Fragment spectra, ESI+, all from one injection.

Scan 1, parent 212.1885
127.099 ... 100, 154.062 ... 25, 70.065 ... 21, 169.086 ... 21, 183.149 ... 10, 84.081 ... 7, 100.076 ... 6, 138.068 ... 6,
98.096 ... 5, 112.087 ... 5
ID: Formula: undetermined. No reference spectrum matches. Retention time: 2.6 min.

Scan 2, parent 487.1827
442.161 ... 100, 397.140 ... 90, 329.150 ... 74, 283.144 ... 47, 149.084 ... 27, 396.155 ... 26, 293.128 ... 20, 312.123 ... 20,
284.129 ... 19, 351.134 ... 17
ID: Losses from the precursor: CH3NO to 442.161. Ion formula probably C23H27N4O8+. Retention time: 2.7 min.
Chance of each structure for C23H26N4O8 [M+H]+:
31% COc1ccc2cc1Oc1cccc(c1)CC(C(=O)O)NC(=O)C(C(O)C(N)=O)NC(=O)C(N)C2
18% COc1ccc2cc1Oc1ccc(cc1)CC(C(=O)O)NC(=O)C(C(O)C(N)=O)NC(=O)C(N)C2
51% other

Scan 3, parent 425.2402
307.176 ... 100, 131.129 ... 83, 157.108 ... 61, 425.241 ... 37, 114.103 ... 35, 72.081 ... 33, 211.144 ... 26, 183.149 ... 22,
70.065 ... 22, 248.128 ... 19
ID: Small ions: 157.108 C6H13N4O+, 131.129 C5H15N4+, 114.103 C5H12N3+. Ranked ion formulas (unconfirmed): C20H33N4O6+, score 0.11. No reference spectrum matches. Retention time: 2.7 min.

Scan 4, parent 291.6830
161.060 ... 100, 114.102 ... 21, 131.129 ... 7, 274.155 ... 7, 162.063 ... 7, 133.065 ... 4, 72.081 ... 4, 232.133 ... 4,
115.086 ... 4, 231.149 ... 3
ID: Formula: undetermined. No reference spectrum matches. Retention time: 2.8 min.

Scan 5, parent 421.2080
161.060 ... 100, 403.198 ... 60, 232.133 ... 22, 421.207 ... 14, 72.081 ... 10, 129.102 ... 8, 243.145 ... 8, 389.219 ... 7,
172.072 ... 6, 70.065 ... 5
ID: Losses from the precursor: H2O to 403.198. Ion formula probably C20H29N4O6+. Retention time: 2.9 min.

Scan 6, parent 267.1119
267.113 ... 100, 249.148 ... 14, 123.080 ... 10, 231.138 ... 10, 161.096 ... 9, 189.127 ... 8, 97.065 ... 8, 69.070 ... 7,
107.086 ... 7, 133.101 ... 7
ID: Ion formula probably C16H15N2O2+. The call may need more than this one scan. Retention time: 2.9 min.

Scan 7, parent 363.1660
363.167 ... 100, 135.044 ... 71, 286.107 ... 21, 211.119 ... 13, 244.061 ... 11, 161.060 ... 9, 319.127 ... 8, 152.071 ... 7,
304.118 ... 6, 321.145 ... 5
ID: Ion formula probably C17H23N4O5+. Retention time: 3.0 min.

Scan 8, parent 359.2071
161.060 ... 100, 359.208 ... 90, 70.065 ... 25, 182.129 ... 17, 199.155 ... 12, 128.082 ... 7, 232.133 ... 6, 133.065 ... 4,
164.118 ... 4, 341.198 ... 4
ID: Small ions: 128.082 C5H10N3O+, 70.065 C4H8N+. Possible markers: 70.065 (proline immonium). Ranked ion formulas (unconfirmed): C19H27N4O3+, score 0.59. If right, neutral C19H26N4O3, [M+H]+. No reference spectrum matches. Retention time: 3.3 min.

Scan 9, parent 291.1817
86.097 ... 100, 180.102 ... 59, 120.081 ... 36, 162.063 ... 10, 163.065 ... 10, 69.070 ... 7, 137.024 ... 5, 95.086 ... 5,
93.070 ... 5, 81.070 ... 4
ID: Small ions: 120.081 C8H10N+, 86.097 C5H12N+, 69.070 C5H9+. Possible markers: 120.081 (phenylalanine immonium), 86.097 (leucine or isoleucine immonium). Ranked ion formulas (unconfirmed): C15H23N4O2+, score 0.42. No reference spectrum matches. Retention time: 3.3 min.

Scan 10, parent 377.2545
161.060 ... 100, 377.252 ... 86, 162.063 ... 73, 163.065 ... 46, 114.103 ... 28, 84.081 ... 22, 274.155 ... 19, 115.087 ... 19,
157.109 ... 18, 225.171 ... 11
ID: Small ions: 115.087 C5H11N2O+, 114.103 C5H12N3+, 84.081 C5H10N+. Possible markers: 84.081 (lysine or pipecolate immonium). Formula: undetermined. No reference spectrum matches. Retention time: 3.3 min.

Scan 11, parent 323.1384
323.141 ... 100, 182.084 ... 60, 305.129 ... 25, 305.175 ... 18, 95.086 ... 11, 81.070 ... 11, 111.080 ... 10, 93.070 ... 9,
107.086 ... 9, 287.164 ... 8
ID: Small ions: 111.080 C7H11O+, 95.086 C7H11+, 81.070 C6H9+. Formula: undetermined. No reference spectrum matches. Retention time: 3.4 min.

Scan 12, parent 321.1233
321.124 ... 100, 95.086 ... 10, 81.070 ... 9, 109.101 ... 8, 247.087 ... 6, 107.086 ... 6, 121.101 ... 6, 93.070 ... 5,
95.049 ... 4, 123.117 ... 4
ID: Ion formula probably C19H17N2O3+. May be an in-source fragment. Retention time: 3.5 min.

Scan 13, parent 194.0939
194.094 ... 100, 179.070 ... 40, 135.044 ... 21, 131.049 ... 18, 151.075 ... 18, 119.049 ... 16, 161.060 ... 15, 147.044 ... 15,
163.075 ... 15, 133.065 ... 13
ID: Probably not a sample metabolite as such: calcium adduct ion, CaC5H18N2O3+. Retention time: 3.5 min.

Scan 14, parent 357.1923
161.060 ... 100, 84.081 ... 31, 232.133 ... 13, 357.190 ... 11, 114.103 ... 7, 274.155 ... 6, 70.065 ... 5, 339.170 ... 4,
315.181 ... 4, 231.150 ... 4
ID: Ion formula probably C19H25N4O3+. Retention time: 3.5 min.

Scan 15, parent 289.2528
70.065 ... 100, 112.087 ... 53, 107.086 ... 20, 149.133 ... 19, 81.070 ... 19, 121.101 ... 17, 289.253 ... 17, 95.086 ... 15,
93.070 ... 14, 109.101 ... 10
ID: Small ions: 149.133 C11H17+, 107.086 C8H11+, 70.065 C4H8N+. Possible markers: 70.065 (proline immonium). Formula: undetermined. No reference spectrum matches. Retention time: 3.6 min.

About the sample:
Source given for the study: environmental samples
Mass spectrometer: Q Exactive
Method: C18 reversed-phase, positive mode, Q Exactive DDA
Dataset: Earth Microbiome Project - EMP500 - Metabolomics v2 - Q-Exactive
